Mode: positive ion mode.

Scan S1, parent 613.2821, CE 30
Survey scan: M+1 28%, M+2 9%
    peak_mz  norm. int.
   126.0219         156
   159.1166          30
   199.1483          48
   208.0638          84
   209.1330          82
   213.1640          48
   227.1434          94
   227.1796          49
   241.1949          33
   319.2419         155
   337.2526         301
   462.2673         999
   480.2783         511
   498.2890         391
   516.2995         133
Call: Composition C26H49N2O10S2+; not identified further. Observed at 5.7 min.

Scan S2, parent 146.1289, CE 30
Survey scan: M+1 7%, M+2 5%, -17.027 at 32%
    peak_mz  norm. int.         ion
    68.0559          42
    69.0701         307     C5H9+
    72.0806          65   C4H10N+
    83.0486          59
    86.0968         455   C5H12N+
   112.0756         541
   123.9645         190
   127.1010          52
   129.1022         999 C6H13N2O+
Call: C6H16N3O+; most likely C6H15N3O as [M+H]+. No structure assigned. Likely class: Carboximidic acids and derivatives. Observed at 5.8 min.
Structure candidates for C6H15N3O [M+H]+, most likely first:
18% 5-aminopentylurea, NCCCCCNC(N)=O (in silico)
82% none of these

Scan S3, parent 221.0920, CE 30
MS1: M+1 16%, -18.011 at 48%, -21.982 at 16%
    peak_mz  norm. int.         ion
   104.0533          48
   130.0653         259    C9H8N+
   132.0446         113   C8H6NO+
   157.0761         308  C10H9N2+
   158.0601         445  C10H8NO+
   175.0867         999 C10H11N2O+
   203.0816         329 C11H11N2O2+
   204.0665          60 C11H10NO3+
   221.0924         300 C11H13N2O3+ precursor
Call: [M+H]+ of C11H12N2O3; best candidate, uncertain: Oxindolylalanine, NC(CC1C(=O)Nc2ccccc21)C(=O)O. Likely class: Indoles and derivatives. Observed at 5.8 min.
Structure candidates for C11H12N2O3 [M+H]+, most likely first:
64% Oxindolylalanine, NC(CC1C(=O)Nc2ccccc21)C(=O)O
4% O=C(O)C1CC2c3ccccc3NOC2N1
4% 2-(3-amino-2-oxo-3,4-dihydro-1H-quinolin-4-yl)acetic acid, NC1C(=O)Nc2ccccc2C1CC(=O)O
3% O=C(O)C1CC2(O)c3ccccc3NC2N1
25% none of these

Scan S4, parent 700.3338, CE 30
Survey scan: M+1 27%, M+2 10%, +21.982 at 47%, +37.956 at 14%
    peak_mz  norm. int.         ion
   148.0040         999
   395.2546          54
   413.2655          64 C24H38NaO4+
   484.2487          41
   502.2599         224 C26H41NNaO5S+
   520.2711         275 C26H43NNaO6S+
   538.2813         841 C26H45NNaO7S+
   700.3333         128 C32H55NNaO12S+ precursor
Call: Tentatively CC(CCC(=O)NCCS(=O)(=O)O)C1CCC2C3C(O)CC4CC(OC5OC(CO)C(O)C(O)C5O)CCC4(C)C3CC(O)C12C or a related isomer (C32H55NO12S, [M+Na]+). Likely class: Steroids and steroid derivatives. Observed at 5.9 min.

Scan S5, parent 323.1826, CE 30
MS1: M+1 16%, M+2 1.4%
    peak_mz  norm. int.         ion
    58.0654          77    C3H8N+
    60.0559         999
   127.0867         312 C6H11N2O+
   219.0766          34
   238.1552          78 C12H20N3O2+
   264.1344         300 C13H18N3O3+
   323.1827          51 C14H23N6O3+ precursor
Call: Ion formula probably C14H23N6O3+. Observed at 5.9 min.

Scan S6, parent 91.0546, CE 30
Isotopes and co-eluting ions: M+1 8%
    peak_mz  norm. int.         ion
    53.9069           7
    65.0387         148     C5H5+
    91.0546         999 C7H7+ precursor
Call: Composition C7H7+; not identified further. May be an in-source fragment. Observed at 6.0 min.

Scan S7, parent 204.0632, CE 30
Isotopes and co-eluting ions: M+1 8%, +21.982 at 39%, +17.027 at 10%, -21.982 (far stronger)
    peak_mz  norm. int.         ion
    72.0443         107   C3H6NO+
    73.0283          64   C3H5O2+
    84.0448         125   C4H6NO+
    85.0289         135   C4H5O2+
    90.0554          72  C3H8NO2+
    95.0607         154
    98.0602         100   C5H8NO+
   110.0603          82   C6H8NO+
   126.0550         221  C6H8NO2+
   138.0552         480  C7H8NO2+
   144.0658         300 C6H10NO3+
   156.8010          62
   158.1175          64
   186.0757          83
   186.1136         160
   204.0637         999 C9H11NNaO3+ precursor
Call: Likely Tyrosine, NC(Cc1ccc(O)cc1)C(=O)O (C9H11NO3, [M+Na]+). Likely class: Carboxylic acids and derivatives. This ion alone may not settle the call. Observed at 6.0 min.

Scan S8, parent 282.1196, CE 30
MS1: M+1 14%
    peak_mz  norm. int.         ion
   150.0775         999   C6H8N5+
   282.1177         170 C11H16N5O4+ precursor
Call: Ion formula probably C11H16N5O4+. This scan alone may not settle the call. Observed at 6.0 min.

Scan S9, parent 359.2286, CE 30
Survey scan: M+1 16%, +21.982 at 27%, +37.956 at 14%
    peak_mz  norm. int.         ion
    72.0808         999   C4H10N+
    81.0340         479    C5H5O+
    86.0968          90   C5H12N+
   143.1184          47 C7H15N2O+
   149.0320          35
   161.0922         317 C6H13N2O3+
   171.1138          65 C8H15N2O2+
   171.1493         693 C9H19N2O+
   199.1443         607 C10H19N2O2+
   215.0081         338
   228.1344          64 C10H18N3O3+
   233.0188         175
   240.1017          42
   242.1504          43 C11H20N3O3+
   260.1619          45
   270.1814         101 C13H24N3O3+
   359.2304          53 C16H31N4O5+ precursor
Call: Tentatively CC(NC(=O)C(C)NC(=O)C(NC(=O)C(N)C(C)C)C(C)C)C(=O)O or a related isomer (C16H30N4O5, [M+H]+). Likely class: Polypeptides. Observed at 6.0 min.
Structure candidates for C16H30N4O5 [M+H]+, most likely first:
61% CC(NC(=O)C(C)NC(=O)C(NC(=O)C(N)C(C)C)C(C)C)C(=O)O
39% none of these

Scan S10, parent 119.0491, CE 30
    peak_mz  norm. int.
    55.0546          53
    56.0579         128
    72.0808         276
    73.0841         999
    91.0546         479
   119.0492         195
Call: Composition C8H7O+; not identified further. Some main peaks are unassigned, so the spectrum may be mixed. The spectrum may be mixed. Observed at 6.0 min.

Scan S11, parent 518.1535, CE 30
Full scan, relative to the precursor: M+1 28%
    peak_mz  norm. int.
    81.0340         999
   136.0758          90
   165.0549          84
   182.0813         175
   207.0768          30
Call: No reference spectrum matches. Candidate ion formulas, none certain: C25H25N3NaO8+ (score 0.54, explains 95%); C31H24N3O3S+ (score 0.16, explains 95%). If right, neutral C25H25N3O8, [M+Na]+. Under C25H25N3NaO8+: peaks explained: 182.0813 C9H12NO3+, 165.0549 C9H9O3+, 136.0758 C8H10NO+, 81.0340 C5H5O+. Observed at 6.0 min.

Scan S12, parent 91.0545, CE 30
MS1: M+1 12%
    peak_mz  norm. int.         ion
    65.0387         192     C5H5+
    76.6813          10
    77.1089           7
    91.0546         999 C7H7+ precursor
Call: Composition C7H7+; not identified further. May be an in-source fragment. Observed at 6.0 min.

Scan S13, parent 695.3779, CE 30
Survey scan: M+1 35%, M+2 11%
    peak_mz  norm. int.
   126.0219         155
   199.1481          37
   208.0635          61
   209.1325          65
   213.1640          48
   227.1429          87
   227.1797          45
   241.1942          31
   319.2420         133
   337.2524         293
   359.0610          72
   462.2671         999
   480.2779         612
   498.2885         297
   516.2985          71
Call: Composition C32H59N2O12S+; not identified further. Observed at 6.0 min.

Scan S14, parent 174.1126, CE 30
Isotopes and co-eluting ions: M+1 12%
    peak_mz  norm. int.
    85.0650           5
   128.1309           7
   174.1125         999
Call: Ion formula probably C8H16NO3+. Observed at 6.1 min.

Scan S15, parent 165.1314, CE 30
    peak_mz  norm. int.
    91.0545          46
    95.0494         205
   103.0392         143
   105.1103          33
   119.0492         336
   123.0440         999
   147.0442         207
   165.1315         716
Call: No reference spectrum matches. Formula: undetermined. The spectrum may be mixed. Observed at 6.1 min.

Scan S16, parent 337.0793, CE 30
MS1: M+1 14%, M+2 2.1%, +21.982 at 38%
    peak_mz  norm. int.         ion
    81.0340         999    C5H5O+
Call: C11H18N2O8P+; most likely C11H17N2O8P as [M+H]+. No structure assigned. Observed at 6.1 min.
Structure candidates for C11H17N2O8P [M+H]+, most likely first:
10% COP(=O)(O)OCC1OC(n2cc(C)c(=O)[nH]c2=O)CC1O
10% COC1CC(n2cc(C)c(=O)[nH]c2=O)OC1COP(=O)(O)O
3% Cc1cn(C2CC(O)C(COCP(=O)(O)O)O2)c(=O)[nH]c1=O
77% none of these

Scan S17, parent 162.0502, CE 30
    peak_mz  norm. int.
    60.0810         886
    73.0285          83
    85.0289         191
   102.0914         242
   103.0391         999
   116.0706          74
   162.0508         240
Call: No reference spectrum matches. Formula: undetermined. The spectrum may be mixed. Observed at 6.1 min.

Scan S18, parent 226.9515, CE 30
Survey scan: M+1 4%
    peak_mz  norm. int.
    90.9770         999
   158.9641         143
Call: Probably not a sample metabolite as such: salt cluster ion, C3HO4F3Na3+. Observed at 6.1 min.

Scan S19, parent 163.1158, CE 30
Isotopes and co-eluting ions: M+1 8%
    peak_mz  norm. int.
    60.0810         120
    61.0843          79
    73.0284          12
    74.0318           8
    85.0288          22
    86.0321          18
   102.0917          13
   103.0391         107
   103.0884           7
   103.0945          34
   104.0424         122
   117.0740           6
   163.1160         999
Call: Composition C7H16NO3+; not identified further. What was isolated is the M+1 isotope of that ion. Observed at 6.1 min.

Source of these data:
Acquired on: Thermo Q Exactive HF hybrid Orbitrap
Preparation in this study: Intestinal content lysed in acetonitrile/methanol/ammonium bicarbonate, protein precipitated with methanol, MTBE liquid-liquid extraction, hydrophilic phase analysed by HILIC ( XBridge BEH Amide) on Q Exactive HF, positive mode.
Run type: pooled QC
Run details: material: Feces; chromatography: HILIC; XBridge BEH Amide (100 x 2.1mm,2.5um)
Project: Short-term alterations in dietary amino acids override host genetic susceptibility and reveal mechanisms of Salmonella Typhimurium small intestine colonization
